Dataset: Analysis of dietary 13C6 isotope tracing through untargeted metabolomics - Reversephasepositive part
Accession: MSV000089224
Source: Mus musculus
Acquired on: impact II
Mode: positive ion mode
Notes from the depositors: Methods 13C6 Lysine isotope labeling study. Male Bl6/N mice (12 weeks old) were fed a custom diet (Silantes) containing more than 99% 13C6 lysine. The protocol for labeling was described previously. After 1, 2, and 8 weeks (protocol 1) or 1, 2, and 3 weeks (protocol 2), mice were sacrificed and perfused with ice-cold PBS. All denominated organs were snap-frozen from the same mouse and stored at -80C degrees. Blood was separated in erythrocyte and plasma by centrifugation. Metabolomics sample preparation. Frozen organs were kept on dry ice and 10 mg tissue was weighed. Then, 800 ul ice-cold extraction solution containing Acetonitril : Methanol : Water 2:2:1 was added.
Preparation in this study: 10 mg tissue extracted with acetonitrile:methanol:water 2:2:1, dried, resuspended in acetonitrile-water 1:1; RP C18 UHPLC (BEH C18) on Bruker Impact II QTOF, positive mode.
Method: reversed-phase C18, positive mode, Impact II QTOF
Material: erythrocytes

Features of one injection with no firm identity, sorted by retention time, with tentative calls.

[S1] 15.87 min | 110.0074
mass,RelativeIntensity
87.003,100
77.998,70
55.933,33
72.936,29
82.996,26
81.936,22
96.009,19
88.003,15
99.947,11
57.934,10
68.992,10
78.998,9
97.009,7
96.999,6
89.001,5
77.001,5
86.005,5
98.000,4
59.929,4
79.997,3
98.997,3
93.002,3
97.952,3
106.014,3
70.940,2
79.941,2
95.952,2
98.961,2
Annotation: Likely inorganic or metal-containing ion. A better scan would help confirm this.

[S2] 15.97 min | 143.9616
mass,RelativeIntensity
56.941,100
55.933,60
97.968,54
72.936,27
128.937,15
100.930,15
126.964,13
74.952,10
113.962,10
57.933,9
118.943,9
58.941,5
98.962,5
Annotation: Likely inorganic or metal-containing ion.

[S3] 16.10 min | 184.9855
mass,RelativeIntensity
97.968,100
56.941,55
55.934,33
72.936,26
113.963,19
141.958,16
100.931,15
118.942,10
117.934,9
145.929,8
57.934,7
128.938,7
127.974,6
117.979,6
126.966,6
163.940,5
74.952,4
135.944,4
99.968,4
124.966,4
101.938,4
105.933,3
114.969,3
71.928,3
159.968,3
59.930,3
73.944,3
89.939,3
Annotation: Likely inorganic or metal-containing ion.

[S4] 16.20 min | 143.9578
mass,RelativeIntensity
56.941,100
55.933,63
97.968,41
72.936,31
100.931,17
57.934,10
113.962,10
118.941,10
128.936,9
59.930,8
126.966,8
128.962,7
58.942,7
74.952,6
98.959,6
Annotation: Likely inorganic or metal-containing ion.

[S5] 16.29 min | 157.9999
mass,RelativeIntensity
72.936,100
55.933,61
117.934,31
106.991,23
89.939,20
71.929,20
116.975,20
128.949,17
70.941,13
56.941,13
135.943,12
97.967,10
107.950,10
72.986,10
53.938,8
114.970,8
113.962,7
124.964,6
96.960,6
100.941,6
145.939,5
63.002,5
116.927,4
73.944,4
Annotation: Likely inorganic or metal-containing ion.

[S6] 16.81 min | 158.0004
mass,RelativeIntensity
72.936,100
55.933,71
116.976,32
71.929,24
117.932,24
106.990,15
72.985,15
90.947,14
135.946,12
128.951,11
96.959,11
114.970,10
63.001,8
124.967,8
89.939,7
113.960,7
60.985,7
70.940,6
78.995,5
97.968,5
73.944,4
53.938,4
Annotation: Likely inorganic or metal-containing ion.

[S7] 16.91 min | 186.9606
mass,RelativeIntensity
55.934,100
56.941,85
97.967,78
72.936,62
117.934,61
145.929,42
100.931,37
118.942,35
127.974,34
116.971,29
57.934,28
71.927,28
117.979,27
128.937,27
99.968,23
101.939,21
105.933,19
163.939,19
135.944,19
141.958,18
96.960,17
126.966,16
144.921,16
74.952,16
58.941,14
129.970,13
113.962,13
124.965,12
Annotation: Likely inorganic or metal-containing ion.
